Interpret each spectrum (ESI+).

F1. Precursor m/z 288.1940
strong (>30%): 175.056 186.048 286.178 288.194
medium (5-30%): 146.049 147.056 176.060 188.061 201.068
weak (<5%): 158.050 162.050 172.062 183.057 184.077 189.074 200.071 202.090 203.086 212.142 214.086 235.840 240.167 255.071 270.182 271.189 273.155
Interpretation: Ion formula probably C18H26NO2+. A better scan would help confirm this. tR 440 s.

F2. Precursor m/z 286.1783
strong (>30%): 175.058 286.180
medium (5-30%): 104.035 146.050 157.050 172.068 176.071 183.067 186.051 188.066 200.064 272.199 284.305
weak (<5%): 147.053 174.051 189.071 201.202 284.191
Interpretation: Ion formula probably C18H24NO2+. A better scan would help confirm this. tR 442 s.

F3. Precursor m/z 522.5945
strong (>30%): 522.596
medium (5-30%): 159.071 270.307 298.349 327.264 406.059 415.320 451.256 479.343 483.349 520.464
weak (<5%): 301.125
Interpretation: Ion formula probably C36H76N+. A better scan would help confirm this. tR 459 s.

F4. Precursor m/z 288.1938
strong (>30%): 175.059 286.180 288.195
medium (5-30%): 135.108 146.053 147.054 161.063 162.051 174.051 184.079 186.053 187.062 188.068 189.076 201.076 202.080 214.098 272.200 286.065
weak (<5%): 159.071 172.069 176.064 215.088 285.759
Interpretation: Ion formula probably C18H26NO2+. A better scan would help confirm this. tR 461 s.

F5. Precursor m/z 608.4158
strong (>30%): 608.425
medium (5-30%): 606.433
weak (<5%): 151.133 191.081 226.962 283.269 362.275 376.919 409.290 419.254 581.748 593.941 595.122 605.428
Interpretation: Ion formula probably C36H60NNaO3P+. This ion alone may not settle the call. tR 478 s.

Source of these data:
Sample origin: Pseudomonas aeruginosa
Acquired on: microTOF LC
Genotype: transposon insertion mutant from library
Extract: ethyl acetate/methanol
Strain: PA14
Dataset: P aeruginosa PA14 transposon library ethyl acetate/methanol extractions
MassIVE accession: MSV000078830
